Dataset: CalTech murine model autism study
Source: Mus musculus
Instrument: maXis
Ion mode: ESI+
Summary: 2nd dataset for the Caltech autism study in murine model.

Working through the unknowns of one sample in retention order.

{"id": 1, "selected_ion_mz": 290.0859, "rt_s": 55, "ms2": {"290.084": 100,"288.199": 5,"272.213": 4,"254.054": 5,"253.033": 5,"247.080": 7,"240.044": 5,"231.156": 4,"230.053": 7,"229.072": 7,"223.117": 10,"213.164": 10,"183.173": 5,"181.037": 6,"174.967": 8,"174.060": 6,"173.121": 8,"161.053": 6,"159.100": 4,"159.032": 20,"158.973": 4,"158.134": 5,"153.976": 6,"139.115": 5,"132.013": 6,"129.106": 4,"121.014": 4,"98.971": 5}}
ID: Ion formula probably C10H13N5NaO4+. This ion alone may not settle the call.

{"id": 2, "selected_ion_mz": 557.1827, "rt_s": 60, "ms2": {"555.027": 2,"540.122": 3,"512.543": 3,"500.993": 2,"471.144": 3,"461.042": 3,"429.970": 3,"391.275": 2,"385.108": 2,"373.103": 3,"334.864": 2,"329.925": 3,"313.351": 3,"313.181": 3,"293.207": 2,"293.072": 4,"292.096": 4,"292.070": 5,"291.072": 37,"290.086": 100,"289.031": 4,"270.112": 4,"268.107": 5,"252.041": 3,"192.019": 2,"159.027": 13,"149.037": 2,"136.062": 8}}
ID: No confident match or formula.

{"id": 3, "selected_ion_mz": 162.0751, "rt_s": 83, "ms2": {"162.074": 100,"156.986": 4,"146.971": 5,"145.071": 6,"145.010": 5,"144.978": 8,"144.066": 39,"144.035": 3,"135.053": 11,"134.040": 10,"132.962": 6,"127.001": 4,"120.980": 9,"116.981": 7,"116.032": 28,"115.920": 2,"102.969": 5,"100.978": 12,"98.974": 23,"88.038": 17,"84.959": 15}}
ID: Precursor loses C2H6O to 116.032. Small ions: 88.038 C3H6NO2+.

{"id": 4, "selected_ion_mz": 268.1028, "rt_s": 101, "ms2": {"268.104": [49, "C10H14N5O4+ precursor"],"258.117": 4,"257.905": 4,"257.027": 6,"253.041": 4,"251.193": 4,"244.858": 8,"232.112": 6,"230.998": 5,"207.012": 5,"204.992": 4,"193.192": 4,"184.982": 5,"182.958": 4,"178.067": 5,"172.947": 5,"165.145": 4,"144.999": 4,"139.031": 5,"137.060": 12,"136.060": [100, "C5H6N5+ (C5H8O4 lost)"],"133.090": 4,"131.963": 4,"129.099": 5,"113.064": 4,"104.058": 7,"97.063": 4,"85.100": 10}}
ID: Ion formula probably C10H14N5O4+. This ion alone may not settle the call.

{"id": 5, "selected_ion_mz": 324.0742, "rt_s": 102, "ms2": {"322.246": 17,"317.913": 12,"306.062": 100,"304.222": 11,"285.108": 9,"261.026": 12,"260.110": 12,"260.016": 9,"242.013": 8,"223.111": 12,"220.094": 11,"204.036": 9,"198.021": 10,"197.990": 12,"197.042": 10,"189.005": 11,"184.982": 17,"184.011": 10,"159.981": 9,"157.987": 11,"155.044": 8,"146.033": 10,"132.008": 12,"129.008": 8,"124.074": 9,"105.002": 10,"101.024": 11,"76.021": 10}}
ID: Precursor loses H2O to 306.062. Small ions: 155.044 C6H7N2O3+.

{"id": 6, "selected_ion_mz": 400.1451, "rt_s": 110, "ms2": {"400.142": [49, "C15H22N5O8+ precursor"],"398.213": 8,"398.086": 14,"375.231": 6,"362.837": 7,"341.062": 7,"321.005": 7,"294.939": 7,"271.972": 11,"270.106": 6,"269.096": [13, "C8H17N2O8+ (C7H5N3 lost)"],"268.099": 24,"227.944": 7,"204.885": 6,"196.017": 6,"157.950": 6,"156.979": 8,"152.053": 7,"139.033": [8, "C2H7N2O5+"],"137.064": 6,"136.932": 9,"136.060": 100,"136.024": 7,"133.047": 6,"132.047": 7,"119.033": [12, "C4H7O4+"],"112.051": 8,"99.079": 9}}
ID: Ion formula probably C15H22N5O8+.
Possible structures for C15H21N5O8 [M+H]+ (probability): Nc1ncnc2c1ncn2C1OC(CO)C(O)C1OC1OC(CO)C(O)C1O: 0.22; Nc1ncnc2c1ncn2C1OC(COC2OC(CO)C(O)C2O)C(O)C1O: 0.09; OCC1OC(Nc2ncnc3c2ncn3C2OC(CO)C(O)C2O)C(O)C1O: 0.08; something else: 0.61

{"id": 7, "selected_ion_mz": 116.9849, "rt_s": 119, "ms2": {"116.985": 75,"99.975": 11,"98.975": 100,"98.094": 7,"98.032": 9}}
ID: Reads as inorganic or metal-containing ion.

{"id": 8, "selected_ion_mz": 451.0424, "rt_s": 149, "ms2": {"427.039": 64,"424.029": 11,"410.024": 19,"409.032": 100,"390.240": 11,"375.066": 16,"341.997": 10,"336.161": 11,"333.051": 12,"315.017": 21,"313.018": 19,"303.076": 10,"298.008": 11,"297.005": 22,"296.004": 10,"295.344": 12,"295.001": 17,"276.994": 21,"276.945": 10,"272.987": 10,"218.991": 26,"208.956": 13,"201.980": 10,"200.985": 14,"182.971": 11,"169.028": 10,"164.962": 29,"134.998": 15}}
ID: Precursor loses HCN to 424.029, C2H2O to 409.032.

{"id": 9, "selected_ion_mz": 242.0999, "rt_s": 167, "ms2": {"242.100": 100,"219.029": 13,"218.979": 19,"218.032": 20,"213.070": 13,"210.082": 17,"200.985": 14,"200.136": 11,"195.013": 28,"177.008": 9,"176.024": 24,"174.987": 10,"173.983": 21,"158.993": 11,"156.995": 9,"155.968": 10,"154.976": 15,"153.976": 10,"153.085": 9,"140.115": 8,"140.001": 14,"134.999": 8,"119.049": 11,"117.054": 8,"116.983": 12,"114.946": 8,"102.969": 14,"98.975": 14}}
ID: Composition C9H17NNaO5+; not identified further. This ion alone may not settle the call. Much of the strong signal is not assigned to this ion.

{"id": 10, "selected_ion_mz": 398.0829, "rt_s": 179, "ms2": {"398.083": [100, "C12H18N5NaO7P+ precursor"],"391.019": 2,"387.876": 2,"380.133": 4,"376.109": 2,"371.699": 3,"358.676": 3,"341.194": 2,"318.026": 2,"313.204": 2,"290.081": 2,"272.074": 5,"268.079": 14,"263.030": 10,"251.103": 3,"250.091": 13,"250.048": 2,"212.889": 2,"175.021": [3, "C5H4N4NaO2+"],"159.045": 2,"158.042": 20,"149.050": 2,"148.997": 13,"147.060": 6,"137.060": 3,"136.059": 7,"97.026": [2, "C3H6NaO2+"],"75.042": 2}}
ID: Likely formula C12H18N5O7P ([M+Na]+, ion C12H18N5NaO7P+).
Possible structures for C12H18N5O7P [M+Na]+ (probability): CCOP(=O)(O)OCC1OC(n2cnc3c(N)ncnc32)C(O)C1O: 0.30; COP(=O)(OC)OCC1OC(n2cnc3c(N)ncnc32)C(O)C1O: 0.18; CCOC1C(O)C(COP(=O)(O)O)OC1n1cnc2c(N)ncnc21: 0.06; N(6),N(6)-dimethyl-AMP, CN(C)c1ncnc2c1ncn2C1OC(COP(=O)(O)O)C(O)C1O: 0.05; Nc1ncnc2c1ncn2C1OC(COCCP(=O)(O)O)C(O)C1O: 0.04; something else: 0.37

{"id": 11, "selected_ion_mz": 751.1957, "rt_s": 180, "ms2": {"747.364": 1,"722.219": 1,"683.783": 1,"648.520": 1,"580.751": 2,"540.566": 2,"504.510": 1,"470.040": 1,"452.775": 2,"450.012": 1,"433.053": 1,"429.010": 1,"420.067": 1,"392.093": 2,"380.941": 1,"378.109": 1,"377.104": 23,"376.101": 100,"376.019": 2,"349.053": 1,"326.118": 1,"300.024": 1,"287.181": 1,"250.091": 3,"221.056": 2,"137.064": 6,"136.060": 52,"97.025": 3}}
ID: Ion formula probably C24H37N10O14P2+. This ion alone may not settle the call.

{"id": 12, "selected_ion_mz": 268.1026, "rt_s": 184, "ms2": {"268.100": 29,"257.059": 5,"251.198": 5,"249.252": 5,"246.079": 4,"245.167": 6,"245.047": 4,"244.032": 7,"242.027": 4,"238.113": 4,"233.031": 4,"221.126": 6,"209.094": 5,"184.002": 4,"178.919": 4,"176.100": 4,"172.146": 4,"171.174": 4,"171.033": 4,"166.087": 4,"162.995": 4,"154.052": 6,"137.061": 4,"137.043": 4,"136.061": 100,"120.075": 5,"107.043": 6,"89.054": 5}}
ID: Precursor loses C5H8O4 to 136.061. Small ions: 136.061 C5H6N5+. Often a marker: 136.061 (protonated adenine); isomers are possible.

{"id": 13, "selected_ion_mz": 573.1426, "rt_s": 186, "ms2": {"573.145": [100, "C19H26N8O11P+ precursor"],"570.726": 5,"570.345": 5,"558.221": 5,"531.481": 6,"467.105": 5,"463.105": 6,"462.104": 19,"462.063": 5,"460.198": 5,"444.089": 10,"438.090": 16,"406.407": 5,"349.068": 5,"348.071": 22,"327.052": 10,"257.018": 4,"250.091": 5,"235.062": 4,"227.107": 4,"226.079": 8,"181.999": [7, "C7H5NO3P+"],"137.062": 6,"136.062": 55,"116.069": 4,"113.051": 9,"112.050": [23, "C4H6N3O+"],"97.028": [13, "C5H5O2+"]}}
ID: Likely CpA, Nc1ccn(C2OC(CO)C(OP(=O)(O)OCC3OC(n4cnc5c(N)ncnc54)C(O)C3O)C2O)c(=O)n1 or a close isomer (C19H25N8O11P, [M+H]+).
Possible structures for C19H25N8O11P [M+H]+ (probability): CpA, Nc1ccn(C2OC(CO)C(OP(=O)(O)OCC3OC(n4cnc5c(N)ncnc54)C(O)C3O)C2O)c(=O)n1: 0.20; Nc1ccn(C2OC(COP(=O)(O)OC3C(O)C(CO)OC3n3cnc4c(N)ncnc43)C(O)C2O)c(=O)n1: 0.16; Nc1ccn(C2OC(COP(=O)(O)OC3C(CO)OC(n4cnc5c(N)ncnc54)C3O)C(O)C2O)c(=O)n1: 0.14; Nc1ccn(C2OC(COP(=O)(O)C3(O)C(CO)OC(n4cnc5c(N)ncnc54)C3O)C(O)C2O)c(=O)n1: 0.07; Nc1ccn(C2OC(CO)C(O)C2OP(=O)(O)OCC2OC(n3cnc4c(N)ncnc43)C(O)C2O)c(=O)n1: 0.04; something else: 0.39

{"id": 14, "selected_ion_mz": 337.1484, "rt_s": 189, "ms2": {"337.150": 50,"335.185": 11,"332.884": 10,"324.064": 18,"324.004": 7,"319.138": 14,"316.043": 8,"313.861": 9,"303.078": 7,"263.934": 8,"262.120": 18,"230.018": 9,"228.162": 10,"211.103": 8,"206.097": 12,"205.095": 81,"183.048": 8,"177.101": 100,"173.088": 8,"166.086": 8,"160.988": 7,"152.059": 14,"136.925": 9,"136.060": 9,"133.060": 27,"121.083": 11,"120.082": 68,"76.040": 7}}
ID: Precursor loses H2O to 319.138. Small ions: 76.040 C2H6NO2+.

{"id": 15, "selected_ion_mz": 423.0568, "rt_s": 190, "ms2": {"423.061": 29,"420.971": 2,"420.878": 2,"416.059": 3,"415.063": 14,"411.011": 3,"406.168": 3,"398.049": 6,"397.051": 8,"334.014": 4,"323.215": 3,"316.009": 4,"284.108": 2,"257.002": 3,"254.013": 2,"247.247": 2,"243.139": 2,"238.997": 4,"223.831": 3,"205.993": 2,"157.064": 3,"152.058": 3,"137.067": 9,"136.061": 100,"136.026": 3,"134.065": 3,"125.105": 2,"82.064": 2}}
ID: Small ions: 136.061 C5H6N5+. Often a marker: 136.061 (protonated adenine); isomers are possible. Tentative formulas, best first: C11H17N6O8P2+ (score 0.09, explains 64%).
